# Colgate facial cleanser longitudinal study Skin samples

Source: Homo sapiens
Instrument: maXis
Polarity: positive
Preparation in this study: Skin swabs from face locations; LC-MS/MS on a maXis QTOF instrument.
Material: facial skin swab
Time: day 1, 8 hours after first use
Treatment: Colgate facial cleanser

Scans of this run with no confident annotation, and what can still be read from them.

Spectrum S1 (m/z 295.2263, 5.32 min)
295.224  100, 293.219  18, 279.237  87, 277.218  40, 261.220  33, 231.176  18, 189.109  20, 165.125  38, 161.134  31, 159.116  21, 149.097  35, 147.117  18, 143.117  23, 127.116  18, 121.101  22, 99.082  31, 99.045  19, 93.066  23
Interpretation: Composition C18H31O3+; not identified further.

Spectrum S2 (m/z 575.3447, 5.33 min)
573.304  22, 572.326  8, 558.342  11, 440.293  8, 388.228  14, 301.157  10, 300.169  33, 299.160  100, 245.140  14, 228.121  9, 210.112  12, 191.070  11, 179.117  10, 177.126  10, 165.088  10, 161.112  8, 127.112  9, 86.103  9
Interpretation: Ion formula probably C29H51O11+. This scan alone may not settle the call.

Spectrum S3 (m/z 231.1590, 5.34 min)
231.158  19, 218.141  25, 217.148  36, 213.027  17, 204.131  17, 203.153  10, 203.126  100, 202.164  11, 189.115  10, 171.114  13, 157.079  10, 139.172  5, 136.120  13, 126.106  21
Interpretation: Composition C12H23O4+; not identified further. This scan alone may not settle the call.

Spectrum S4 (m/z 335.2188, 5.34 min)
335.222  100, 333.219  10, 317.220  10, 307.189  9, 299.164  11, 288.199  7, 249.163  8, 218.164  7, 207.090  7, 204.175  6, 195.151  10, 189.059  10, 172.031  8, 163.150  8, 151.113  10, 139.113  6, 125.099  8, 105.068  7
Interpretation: Ion formula probably C20H31O4+. This scan alone may not settle the call.

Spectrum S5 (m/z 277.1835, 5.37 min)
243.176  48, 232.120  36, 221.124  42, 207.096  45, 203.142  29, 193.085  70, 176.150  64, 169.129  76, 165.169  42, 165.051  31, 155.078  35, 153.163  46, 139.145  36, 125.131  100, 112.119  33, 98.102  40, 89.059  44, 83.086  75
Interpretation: Ion formula probably C14H29O3S+. This scan alone may not settle the call.

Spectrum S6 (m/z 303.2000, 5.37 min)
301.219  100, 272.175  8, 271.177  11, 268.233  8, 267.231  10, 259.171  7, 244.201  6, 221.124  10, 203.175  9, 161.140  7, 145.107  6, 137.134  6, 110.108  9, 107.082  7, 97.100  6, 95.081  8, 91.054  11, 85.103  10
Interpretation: By mass alone: 161.140 C6H17N4O+, 145.107 C5H13N4O+, 97.100 C7H13+, 91.054 C7H7+.

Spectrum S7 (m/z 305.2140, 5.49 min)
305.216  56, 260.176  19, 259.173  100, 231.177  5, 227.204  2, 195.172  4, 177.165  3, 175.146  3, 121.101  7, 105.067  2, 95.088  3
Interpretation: Ion formula probably C16H33O3S+. This scan alone may not settle the call. Confidence 0.73.
Assigned peaks: 121.101 C9H13+ | 195.172 C13H23O+ | 231.177 C13H27OS+ loss of C3H6O2 | 259.173 C14H27O2S+ loss of C2H6O | 305.216 C16H33O3S+ precursor

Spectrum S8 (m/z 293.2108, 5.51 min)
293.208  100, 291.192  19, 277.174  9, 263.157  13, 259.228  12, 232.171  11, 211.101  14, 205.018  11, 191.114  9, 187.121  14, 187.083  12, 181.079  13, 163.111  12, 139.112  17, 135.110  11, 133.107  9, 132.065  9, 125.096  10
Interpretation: Ion formula probably C18H29O3+.
